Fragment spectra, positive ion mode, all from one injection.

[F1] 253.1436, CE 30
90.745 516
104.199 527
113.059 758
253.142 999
Ion formula probably C14H21O4+. This scan alone may not settle the call. The spectrum may be mixed. It comes off at 0.5 min.

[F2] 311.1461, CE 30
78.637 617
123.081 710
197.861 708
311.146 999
Ion formula probably C14H24NaO6+. This ion alone may not settle the call. The spectrum may be mixed. It comes off at 0.5 min.

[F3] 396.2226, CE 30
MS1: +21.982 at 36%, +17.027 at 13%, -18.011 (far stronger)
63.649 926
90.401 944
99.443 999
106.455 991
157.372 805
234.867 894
Ion formula probably C17H34NO9+. This ion alone may not settle the call. Much of the strong signal is not assigned to this ion. It comes off at 0.5 min.

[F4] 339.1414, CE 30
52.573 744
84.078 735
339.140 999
Ion formula C15H24NaO7+; adduct and structure open. This ion alone may not settle the call. The spectrum may be mixed. It comes off at 0.5 min.

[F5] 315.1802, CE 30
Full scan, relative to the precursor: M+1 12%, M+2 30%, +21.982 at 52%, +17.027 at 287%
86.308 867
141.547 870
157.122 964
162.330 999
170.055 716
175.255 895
Ion formula probably C16H27O6+. This ion alone may not settle the call. Much of the strong signal is not assigned to this ion. It comes off at 0.5 min.

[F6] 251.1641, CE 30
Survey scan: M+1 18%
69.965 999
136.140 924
Ion formula probably C15H23O3+. This scan alone may not settle the call. It comes off at 0.5 min.

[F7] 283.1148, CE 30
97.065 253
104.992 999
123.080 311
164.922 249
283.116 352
Ion formula probably C12H20NaO6+. This ion alone may not settle the call. The spectrum may be mixed. It comes off at 0.5 min.

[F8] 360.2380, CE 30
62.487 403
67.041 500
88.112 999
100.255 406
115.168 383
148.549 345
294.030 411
Ion formula probably C18H34NO6+. This scan alone may not settle the call. Much of the strong signal is not assigned to this ion. The spectrum may be mixed. It comes off at 0.6 min.

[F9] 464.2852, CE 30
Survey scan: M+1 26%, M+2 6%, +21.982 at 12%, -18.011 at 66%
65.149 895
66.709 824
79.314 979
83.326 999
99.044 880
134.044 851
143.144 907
Ion formula probably C22H42NO9+. This scan alone may not settle the call. Much of the strong signal is not assigned to this ion. It comes off at 0.6 min.

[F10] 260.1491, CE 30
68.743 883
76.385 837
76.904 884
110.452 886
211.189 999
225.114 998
Ion formula probably C12H22NO5+. This scan alone may not settle the call. Much of the strong signal is not assigned to this ion. It comes off at 0.6 min.

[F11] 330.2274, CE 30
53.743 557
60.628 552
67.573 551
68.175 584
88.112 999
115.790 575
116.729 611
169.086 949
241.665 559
Ion formula C17H32NO5+; adduct and structure open. This scan alone may not settle the call. Much of the strong signal is not assigned to this ion. The spectrum may be mixed. It comes off at 0.6 min.

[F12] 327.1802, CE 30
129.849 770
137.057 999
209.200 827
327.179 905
Ion formula probably C17H27O6+. This scan alone may not settle the call. Much of the strong signal is not assigned to this ion. The spectrum may be mixed. It comes off at 0.6 min.

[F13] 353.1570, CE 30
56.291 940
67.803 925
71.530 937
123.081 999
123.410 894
Ion formula probably C16H26NaO7+. This ion alone may not settle the call. Much of the strong signal is not assigned to this ion. The spectrum may be mixed. It comes off at 0.6 min.

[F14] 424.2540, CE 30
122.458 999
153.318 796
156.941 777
Ion formula probably C19H38NO9+. This ion alone may not settle the call. Much of the strong signal is not assigned to this ion. The spectrum may be mixed. It comes off at 0.6 min.

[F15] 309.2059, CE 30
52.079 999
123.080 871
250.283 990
Ion formula probably C18H29O4+. This scan alone may not settle the call. The spectrum may be mixed. It comes off at 0.6 min.

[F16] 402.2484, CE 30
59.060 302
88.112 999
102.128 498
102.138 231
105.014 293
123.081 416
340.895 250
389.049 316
Ion formula probably C20H36NO7+. This ion alone may not settle the call. The spectrum may be mixed. It comes off at 0.6 min.
Assigned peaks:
  123.081 C8H11O+
  102.128 C6H16N+
  88.112 C5H14N+

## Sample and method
Instrument: Thermo Orbitrap ID-X Tribrid
Method: positive mode lipidomics, C18
Run type: pooled QC
Run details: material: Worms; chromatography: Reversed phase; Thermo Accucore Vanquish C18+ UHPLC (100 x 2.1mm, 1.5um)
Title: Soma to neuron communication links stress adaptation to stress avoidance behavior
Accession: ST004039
